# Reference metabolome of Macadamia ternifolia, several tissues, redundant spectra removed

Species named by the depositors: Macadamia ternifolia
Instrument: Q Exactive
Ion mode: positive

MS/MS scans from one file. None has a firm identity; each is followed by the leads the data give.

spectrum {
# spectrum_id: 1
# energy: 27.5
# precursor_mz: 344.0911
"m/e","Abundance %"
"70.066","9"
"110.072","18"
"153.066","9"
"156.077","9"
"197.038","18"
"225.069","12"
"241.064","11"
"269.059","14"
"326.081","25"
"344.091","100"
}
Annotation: Tentative composition C13H18N3O6S+.
Peaks:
- 70.066 = C4H8N+
- 110.072 = C5H8N3+
- 153.066 = C7H9N2O2+ loss of C6H9NO4S
- 156.077 = C6H10N3O2+ loss of C7H8O4S
- 197.038 = C8H9N2O2S+ loss of C5H9NO4
- 225.069 = C10H13N2O2S+ loss of C3H5NO4
- 241.064 = C10H13N2O3S+ loss of C3H5NO3
- 269.059 = C11H13N2O4S+ loss of C2H5NO2
- 326.081 = C13H16N3O5S+ loss of H2O
- 344.091 = C13H18N3O6S+ precursor

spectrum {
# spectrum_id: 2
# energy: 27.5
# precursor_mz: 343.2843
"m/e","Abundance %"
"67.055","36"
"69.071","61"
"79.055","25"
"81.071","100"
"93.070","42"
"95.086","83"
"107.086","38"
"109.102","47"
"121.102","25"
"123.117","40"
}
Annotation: Ion C20H39O4+, likely [M+H]+ of C20H38O4; structure open.
Peaks:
- 67.055 = C5H7+
- 69.071 = C5H9+
- 79.055 = C6H7+
- 81.071 = C6H9+
- 93.070 = C7H9+
- 95.086 = C7H11+
- 107.086 = C8H11+
- 109.102 = C8H13+
- 121.102 = C9H13+
- 123.117 = C9H15+

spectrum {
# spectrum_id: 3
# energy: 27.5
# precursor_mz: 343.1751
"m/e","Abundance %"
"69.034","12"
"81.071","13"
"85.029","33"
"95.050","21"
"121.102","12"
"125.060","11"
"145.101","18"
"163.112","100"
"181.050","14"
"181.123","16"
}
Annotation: Ion C17H27O7+, likely [M+H]+ of C17H26O7; structure open.
Peaks:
- 69.034 = C4H5O+
- 81.071 = C6H9+
- 85.029 = C4H5O2+
- 95.050 = C6H7O+
- 121.102 = C9H13+
- 125.060 = C7H9O2+
- 145.101 = C11H13+ loss of C6H14O7
- 163.112 = C11H15O+ loss of C6H12O6
- 181.050 = C9H9O4+ loss of C8H18O3
- 181.123 = C11H17O2+ loss of C6H10O5
Ranked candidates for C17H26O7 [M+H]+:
- Jasmolone glucoside, CCC=CCC1=C(C)C(OC2OC(CO)C(O)C(O)C2O)CC1=O 0.13
- something else 0.87

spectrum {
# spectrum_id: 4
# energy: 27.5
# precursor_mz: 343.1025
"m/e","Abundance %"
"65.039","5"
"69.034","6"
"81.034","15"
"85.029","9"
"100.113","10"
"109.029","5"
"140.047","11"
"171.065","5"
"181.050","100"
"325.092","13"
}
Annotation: Tentatively COc1cc(C(=O)OCC2OC(O)C(O)C(O)C2O)cc(OC)c1O or a related isomer (C15H20O10, [M+H-H2O]+).
Peaks:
- 65.039 = C5H5+
- 69.034 = C4H5O+
- 81.034 = C5H5O+
- 85.029 = C4H5O2+
- 109.029 = C6H5O2+
- 140.047 = C7H8O3+•
- 171.065 = C8H11O4+ loss of C7H8O5
- 181.050 = C9H9O4+ loss of C6H10O5
- 325.092 = C15H17O8+ loss of H2O
Ranked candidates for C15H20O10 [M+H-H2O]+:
- COc1cc(C(=O)OCC2OC(O)C(O)C(O)C2O)cc(OC)c1O 0.57
- Benzoic acid + 1O, 2MeO, O-Hex, COc1cc(C(=O)OC2OC(CO)C(O)C(O)C2O)cc(OC)c1O 0.05
- something else 0.38

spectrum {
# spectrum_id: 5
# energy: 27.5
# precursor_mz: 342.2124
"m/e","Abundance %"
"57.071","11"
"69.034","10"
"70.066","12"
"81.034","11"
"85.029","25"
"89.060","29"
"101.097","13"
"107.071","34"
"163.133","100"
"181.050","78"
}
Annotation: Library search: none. No confident formula. Low-mass fragments fit 163.133 C8H19O3+, 107.071 C4H11O3+, 101.097 C6H13O+, 89.060 C4H9O2+, 85.029 C4H5O2+, 81.034 C5H5O+. Often a marker: 89.060 (polyethylene glycol unit); isomers are possible.

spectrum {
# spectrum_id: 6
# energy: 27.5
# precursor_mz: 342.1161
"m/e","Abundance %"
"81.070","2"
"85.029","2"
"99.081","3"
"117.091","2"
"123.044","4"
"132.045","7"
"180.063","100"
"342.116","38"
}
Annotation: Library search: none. Tentative formulas, best first: C13H21NNaO8+ (score 0.82, explains 82%). If right, neutral C13H21NO8, [M+Na]+. If C13H21NNaO8+: fragments: 180.063 C7H11NNaO3+, 132.045 C8H6NO+. Mass differences fit C6H10O5 to 180.063.

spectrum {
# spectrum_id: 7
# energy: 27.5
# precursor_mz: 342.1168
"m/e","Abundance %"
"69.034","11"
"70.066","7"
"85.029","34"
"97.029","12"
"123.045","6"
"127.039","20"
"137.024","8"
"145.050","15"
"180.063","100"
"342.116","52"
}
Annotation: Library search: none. No confident formula. Mass differences fit C6H10O5 to 180.063. Low-mass fragments fit 145.050 C6H9O4+, 127.039 C6H7O3+, 123.045 C7H7O2+, 97.029 C5H5O2+, 85.029 C4H5O2+.

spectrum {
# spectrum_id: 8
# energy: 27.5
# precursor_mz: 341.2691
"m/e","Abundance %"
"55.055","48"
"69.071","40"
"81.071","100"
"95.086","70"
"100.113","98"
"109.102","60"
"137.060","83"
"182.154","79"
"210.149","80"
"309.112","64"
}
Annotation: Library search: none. No confident formula. Low-mass fragments fit 109.102 C8H13+, 100.113 C6H14N+, 95.086 C7H11+, 81.071 C6H9+.

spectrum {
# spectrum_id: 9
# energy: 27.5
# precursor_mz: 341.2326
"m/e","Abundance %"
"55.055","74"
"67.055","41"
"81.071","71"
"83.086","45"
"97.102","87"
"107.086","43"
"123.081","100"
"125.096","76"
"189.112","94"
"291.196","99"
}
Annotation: A weak lead: FA 18:3;O3 methyl ester, C19H32O5, [M+H]+.
Peaks:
- 55.055 = C4H7+
- 67.055 = C5H7+
- 81.071 = C6H9+
- 83.086 = C6H11+
- 97.102 = C7H13+
- 107.086 = C8H11+
- 123.081 = C8H11O+
- 125.096 = C8H13O+
- 189.112 = C9H17O4+ loss of C10H16O
- 291.196 = C18H27O3+ loss of CH6O2

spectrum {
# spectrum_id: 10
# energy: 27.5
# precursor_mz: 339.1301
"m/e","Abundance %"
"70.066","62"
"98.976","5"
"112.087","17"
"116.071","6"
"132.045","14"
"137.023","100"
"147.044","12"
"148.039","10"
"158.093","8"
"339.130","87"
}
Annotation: Ion C14H19N4O6+, likely [M+H]+ of C14H18N4O6; structure open.
Peaks:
- 70.066 = C4H8N+
- 112.087 = C5H10N3+
- 116.071 = C5H10NO2+
- 132.045 = C8H6NO+
- 137.023 = C7H5O3+
- 147.044 = C9H7O2+ loss of C5H12N4O4
- 148.039 = C8H6NO2+ loss of C6H13N3O4
- 158.093 = C6H12N3O2+ loss of C8H7NO4
- 339.130 = C14H19N4O6+ precursor

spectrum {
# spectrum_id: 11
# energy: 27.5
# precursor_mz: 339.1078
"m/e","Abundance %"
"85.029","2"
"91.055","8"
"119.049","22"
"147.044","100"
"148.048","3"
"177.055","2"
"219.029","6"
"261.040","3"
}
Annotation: Tentatively 4-P-Coumaroylquinic acid, O=C(C=Cc1ccc(O)cc1)OC1C(O)CC(O)(C(=O)O)CC1O or a related isomer (C16H18O8, [M+H]+).
Peaks:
- 91.055 = C7H7+
- 119.049 = C8H7O+
- 147.044 = C9H7O2+ loss of C7H12O6
- 219.029 = C11H7O5+ loss of C5H12O3
Ranked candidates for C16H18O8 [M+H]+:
- O=C(C=Cc1ccc(O)cc1)OC1CC(O)(C(=O)O)CC(O)C1O 0.30
- 4-P-Coumaroylquinic acid, O=C(C=Cc1ccc(O)cc1)OC1C(O)CC(O)(C(=O)O)CC1O 0.12
- something else 0.58

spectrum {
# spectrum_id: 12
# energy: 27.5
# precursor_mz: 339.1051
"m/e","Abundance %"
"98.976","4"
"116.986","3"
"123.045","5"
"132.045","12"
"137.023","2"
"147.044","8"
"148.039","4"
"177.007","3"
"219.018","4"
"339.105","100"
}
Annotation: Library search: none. No confident formula. Low-mass fragments fit 123.045 C7H7O2+.

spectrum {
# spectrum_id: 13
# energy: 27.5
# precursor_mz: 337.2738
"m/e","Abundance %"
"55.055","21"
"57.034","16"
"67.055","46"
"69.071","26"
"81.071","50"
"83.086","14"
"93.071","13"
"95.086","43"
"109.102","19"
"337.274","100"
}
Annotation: Likely the lipid MG 18:2 (C21H38O4, [M+H-H2O]+).
Peaks:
- 55.055 = C4H7+
- 57.034 = C3H5O+
- 67.055 = C5H7+
- 69.071 = C5H9+
- 81.071 = C6H9+
- 83.086 = C6H11+
- 93.071 = C7H9+
- 95.086 = C7H11+
- 109.102 = C8H13+
- 337.274 = C21H37O3+ precursor

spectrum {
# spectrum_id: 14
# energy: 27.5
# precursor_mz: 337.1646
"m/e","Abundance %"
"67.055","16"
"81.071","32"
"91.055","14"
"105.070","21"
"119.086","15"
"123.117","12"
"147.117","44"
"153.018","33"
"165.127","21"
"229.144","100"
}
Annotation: Ion C18H25O6+, likely [M+H]+ of C18H24O6; structure open.
Peaks:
- 67.055 = C5H7+
- 81.071 = C6H9+
- 91.055 = C7H7+
- 105.070 = C8H9+
- 119.086 = C9H11+
- 123.117 = C9H15+
- 147.117 = C11H15+ loss of C7H10O6
- 153.018 = C7H5O4+ loss of C11H20O2
- 165.127 = C11H17O+ loss of C7H8O5
- 229.144 = C12H21O4+ loss of C6H4O2

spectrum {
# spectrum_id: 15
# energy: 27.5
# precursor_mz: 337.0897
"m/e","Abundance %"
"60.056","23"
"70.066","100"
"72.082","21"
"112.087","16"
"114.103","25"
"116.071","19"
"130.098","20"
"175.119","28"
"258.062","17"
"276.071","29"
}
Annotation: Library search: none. No confident formula. Low-mass fragments fit 130.098 C5H12N3O+, 116.071 C5H10NO2+, 114.103 C5H12N3+, 112.087 C5H10N3+.

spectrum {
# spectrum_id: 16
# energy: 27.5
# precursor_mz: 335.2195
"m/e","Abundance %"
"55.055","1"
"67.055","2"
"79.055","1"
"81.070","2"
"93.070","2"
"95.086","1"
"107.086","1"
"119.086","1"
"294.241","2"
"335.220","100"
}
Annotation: Ion C18H32NaO4+, likely [M+Na]+ of C18H32O4; structure open.
Peaks:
- 55.055 = C4H7+
- 67.055 = C5H7+
- 79.055 = C6H7+
- 81.070 = C6H9+
- 93.070 = C7H9+
- 95.086 = C7H11+
- 107.086 = C8H11+
- 119.086 = C9H11+
- 335.220 = C18H32NaO4+ precursor

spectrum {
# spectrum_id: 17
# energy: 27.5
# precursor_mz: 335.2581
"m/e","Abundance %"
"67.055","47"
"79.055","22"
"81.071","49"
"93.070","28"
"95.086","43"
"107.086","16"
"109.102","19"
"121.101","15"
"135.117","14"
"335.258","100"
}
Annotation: A weak lead: MG 18:3, C21H36O4, [M+H-H2O]+.
Peaks:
- 67.055 = C5H7+
- 79.055 = C6H7+
- 81.071 = C6H9+
- 93.070 = C7H9+
- 95.086 = C7H11+
- 107.086 = C8H11+
- 109.102 = C8H13+
- 121.101 = C9H13+
- 135.117 = C10H15+
- 335.258 = C21H35O3+ precursor
